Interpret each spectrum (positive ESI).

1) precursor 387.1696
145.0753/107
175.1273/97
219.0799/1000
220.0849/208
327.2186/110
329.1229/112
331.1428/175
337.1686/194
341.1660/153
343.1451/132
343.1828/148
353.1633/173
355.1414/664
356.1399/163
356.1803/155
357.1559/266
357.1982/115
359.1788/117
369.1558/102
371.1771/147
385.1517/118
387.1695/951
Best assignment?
Best ion formula, uncertain: C24H23N2O3+. This scan alone may not settle the call. tR 54 s.

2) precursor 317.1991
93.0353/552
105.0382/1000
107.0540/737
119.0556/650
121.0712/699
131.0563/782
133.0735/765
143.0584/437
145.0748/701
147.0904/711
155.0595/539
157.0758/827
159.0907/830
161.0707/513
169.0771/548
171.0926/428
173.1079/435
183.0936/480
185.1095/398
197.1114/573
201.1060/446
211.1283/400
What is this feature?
Fragments with one fitting formula: 173.1079 C11H13N2+, 157.0758 C10H9N2+. No formula scored well. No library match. tR 56 s.

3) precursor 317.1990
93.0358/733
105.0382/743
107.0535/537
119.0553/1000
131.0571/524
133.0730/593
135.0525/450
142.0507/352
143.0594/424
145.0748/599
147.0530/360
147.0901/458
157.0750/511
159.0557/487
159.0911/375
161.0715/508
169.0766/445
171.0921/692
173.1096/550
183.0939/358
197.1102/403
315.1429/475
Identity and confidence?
Fragments with one fitting formula: 171.0921 C11H11N2+, 169.0766 C11H9N2+, 159.0911 C10H11N2+. Commonly read as 159.0911 (tryptophan immonium), though other structures fit. No formula scored well. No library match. tR 64 s.

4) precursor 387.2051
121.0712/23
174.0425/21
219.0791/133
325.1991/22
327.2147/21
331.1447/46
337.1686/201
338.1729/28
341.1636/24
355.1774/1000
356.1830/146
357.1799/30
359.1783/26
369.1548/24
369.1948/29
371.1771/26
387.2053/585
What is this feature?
Losses from the precursor: CH4O to 355.1774. Candidate ion formulas, none certain: C18H32N2O5P+, score 0.16; C16H35O8S+, score 0.11. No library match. tR 65 s.

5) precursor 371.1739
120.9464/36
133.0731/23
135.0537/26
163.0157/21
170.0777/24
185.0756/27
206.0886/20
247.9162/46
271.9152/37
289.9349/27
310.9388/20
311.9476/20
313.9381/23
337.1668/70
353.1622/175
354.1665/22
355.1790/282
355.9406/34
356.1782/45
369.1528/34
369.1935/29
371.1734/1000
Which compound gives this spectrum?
Losses from the precursor: H2O to 353.1622. Candidate ion formulas, none certain: C22H24N2NaO2+, score 0.09. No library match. tR 68 s.

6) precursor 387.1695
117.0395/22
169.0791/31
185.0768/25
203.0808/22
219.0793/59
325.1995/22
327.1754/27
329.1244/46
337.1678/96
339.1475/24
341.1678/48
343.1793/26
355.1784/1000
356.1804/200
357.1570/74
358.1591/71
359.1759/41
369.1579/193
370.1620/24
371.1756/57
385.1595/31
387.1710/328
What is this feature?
Losses from the precursor: H2O to 369.1579. Candidate ion formulas, none certain: C17H28N2O6P+, score 0.17. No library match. tR 71 s.

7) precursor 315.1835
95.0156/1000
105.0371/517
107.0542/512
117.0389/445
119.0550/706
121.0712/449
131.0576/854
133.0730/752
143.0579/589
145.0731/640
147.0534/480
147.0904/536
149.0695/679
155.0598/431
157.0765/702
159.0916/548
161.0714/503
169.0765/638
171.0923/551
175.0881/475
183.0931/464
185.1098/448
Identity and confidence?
Fragments with one fitting formula: 169.0765 C11H9N2+, 159.0916 C10H11N2+, 157.0765 C10H9N2+. Commonly read as 159.0916 (tryptophan immonium), though other structures fit. No formula scored well. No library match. tR 72 s.

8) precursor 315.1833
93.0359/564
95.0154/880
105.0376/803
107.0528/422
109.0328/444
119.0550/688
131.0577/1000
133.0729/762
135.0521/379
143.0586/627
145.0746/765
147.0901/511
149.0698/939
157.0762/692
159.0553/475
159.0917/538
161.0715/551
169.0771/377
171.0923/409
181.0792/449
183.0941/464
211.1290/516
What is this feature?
Fragments with one fitting formula: 171.0923 C11H11N2+, 159.0917 C10H11N2+, 157.0762 C10H9N2+. Commonly read as 159.0917 (tryptophan immonium), though other structures fit. No formula scored well. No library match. tR 74 s.

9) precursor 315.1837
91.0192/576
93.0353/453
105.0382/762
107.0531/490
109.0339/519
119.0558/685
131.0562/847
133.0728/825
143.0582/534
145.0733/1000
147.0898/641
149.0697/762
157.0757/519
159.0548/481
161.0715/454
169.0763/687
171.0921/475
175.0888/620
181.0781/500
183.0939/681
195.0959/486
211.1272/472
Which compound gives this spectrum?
Fragments with one fitting formula: 171.0921 C11H11N2+, 157.0757 C10H9N2+. No formula scored well. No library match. tR 75 s.

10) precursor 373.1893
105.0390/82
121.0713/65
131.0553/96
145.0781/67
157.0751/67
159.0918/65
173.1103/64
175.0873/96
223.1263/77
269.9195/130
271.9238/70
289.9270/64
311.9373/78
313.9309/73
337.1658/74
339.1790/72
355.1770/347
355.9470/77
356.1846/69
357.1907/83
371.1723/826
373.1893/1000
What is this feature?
Losses from the precursor: H2O to 355.1770. Fragments with one fitting formula: 159.0918 C10H11N2+. Candidate ion formulas, none certain: C17H30N2O5P+, score 0.09. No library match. tR 76 s.

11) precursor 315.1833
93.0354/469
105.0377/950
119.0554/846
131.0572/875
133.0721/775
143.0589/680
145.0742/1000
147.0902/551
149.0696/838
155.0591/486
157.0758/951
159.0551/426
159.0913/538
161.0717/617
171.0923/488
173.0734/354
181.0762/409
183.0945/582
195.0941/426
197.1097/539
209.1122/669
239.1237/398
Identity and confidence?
Fragments with one fitting formula: 171.0923 C11H11N2+, 159.0913 C10H11N2+, 157.0758 C10H9N2+. Commonly read as 159.0913 (tryptophan immonium), though other structures fit. No formula scored well. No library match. tR 77 s.

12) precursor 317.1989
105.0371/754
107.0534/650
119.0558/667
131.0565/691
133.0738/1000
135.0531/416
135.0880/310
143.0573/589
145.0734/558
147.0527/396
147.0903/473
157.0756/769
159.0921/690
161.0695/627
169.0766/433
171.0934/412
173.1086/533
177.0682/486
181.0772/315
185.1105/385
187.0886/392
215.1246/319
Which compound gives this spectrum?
Fragments with one fitting formula: 169.0766 C11H9N2+, 159.0921 C10H11N2+, 157.0756 C10H9N2+. Commonly read as 159.0921 (tryptophan immonium), though other structures fit. No formula scored well. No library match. tR 84 s.

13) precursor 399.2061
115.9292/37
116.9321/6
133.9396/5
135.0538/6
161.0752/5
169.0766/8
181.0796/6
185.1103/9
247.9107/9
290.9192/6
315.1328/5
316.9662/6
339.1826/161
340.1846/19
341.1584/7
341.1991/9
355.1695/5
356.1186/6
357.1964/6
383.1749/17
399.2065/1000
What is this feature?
Best ion formula, uncertain: C26H27N2O2+. This scan alone may not settle the call. tR 89 s.

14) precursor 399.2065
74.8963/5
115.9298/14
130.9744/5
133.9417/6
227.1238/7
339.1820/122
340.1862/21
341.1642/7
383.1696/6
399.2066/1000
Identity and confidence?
Best ion formula, uncertain: C26H27N2O2+. This scan alone may not settle the call. tR 90 s.

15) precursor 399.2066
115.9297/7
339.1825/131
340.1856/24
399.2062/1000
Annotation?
Best ion formula, uncertain: C26H27N2O2+. This scan alone may not settle the call. tR 91 s.

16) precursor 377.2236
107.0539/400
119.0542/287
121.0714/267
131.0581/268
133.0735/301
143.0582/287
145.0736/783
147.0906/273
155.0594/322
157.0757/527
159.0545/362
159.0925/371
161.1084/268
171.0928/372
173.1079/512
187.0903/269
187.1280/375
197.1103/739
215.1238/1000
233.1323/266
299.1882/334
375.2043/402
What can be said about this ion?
Fragments with one fitting formula: 173.1079 C11H13N2+, 157.0757 C10H9N2+. No formula scored well. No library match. tR 92 s.

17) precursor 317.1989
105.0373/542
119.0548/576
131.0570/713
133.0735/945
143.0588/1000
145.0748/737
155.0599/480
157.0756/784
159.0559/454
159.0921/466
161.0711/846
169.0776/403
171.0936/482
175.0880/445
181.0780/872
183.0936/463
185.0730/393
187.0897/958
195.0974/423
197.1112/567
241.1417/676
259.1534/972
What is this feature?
Fragments with one fitting formula: 159.0921 C10H11N2+, 157.0756 C10H9N2+. Commonly read as 159.0921 (tryptophan immonium), though other structures fit. No formula scored well. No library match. tR 94 s.

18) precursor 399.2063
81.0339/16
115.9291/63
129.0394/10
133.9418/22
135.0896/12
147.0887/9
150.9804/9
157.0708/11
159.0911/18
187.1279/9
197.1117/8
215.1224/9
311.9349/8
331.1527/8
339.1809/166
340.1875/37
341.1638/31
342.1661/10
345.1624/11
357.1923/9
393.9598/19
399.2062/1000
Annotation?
Best ion formula, uncertain: C26H27N2O2+. This scan alone may not settle the call. tR 95 s.

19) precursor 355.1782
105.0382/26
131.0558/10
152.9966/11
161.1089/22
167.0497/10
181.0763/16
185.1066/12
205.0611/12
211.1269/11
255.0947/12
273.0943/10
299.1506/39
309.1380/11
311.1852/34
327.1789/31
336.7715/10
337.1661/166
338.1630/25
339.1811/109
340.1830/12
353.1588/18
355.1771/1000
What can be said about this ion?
Losses from the precursor: H2O to 337.1661. Candidate ion formulas, none certain: C19H23N4O3+, score 0.17. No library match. tR 96 s.

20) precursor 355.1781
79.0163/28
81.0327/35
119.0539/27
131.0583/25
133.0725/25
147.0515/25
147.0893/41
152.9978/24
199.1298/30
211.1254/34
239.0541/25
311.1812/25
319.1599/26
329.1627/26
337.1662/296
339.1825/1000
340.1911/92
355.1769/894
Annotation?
Losses from the precursor: H2O to 337.1662. Candidate ion formulas, none certain: C19H23N4O3+, score 0.15. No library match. tR 99 s.

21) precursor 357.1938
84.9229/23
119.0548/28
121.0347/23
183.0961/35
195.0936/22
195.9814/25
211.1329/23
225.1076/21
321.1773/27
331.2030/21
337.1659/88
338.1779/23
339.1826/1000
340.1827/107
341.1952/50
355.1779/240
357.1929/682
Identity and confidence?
Losses from the precursor: H2O to 339.1826. Candidate ion formulas, none certain: C17H30N2O4P+, score 0.57. The first would be C17H29N2O4P as [M+H]+. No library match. tR 101 s.

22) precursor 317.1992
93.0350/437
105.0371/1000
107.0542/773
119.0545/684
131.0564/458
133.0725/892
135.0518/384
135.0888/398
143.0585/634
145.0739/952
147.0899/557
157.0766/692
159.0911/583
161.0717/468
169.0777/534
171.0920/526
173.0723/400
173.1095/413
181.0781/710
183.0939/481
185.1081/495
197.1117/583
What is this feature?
Fragments with one fitting formula: 171.0920 C11H11N2+, 159.0911 C10H11N2+, 157.0766 C10H9N2+. Commonly read as 159.0911 (tryptophan immonium), though other structures fit. No formula scored well. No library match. tR 101 s.

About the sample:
Species: Sarcophyton glaucum
Instrument: maXis
Latitude and longitude as deposited: 7.18 N, 134.36 E
Genotype: clade F
Method: C18 reverse phase, ESI positive, maXis
Material: soft coral tissue, dried
Extract: dichloromethane-methanol (1:1)
Data set: Sarcophyton coral samples from Palau
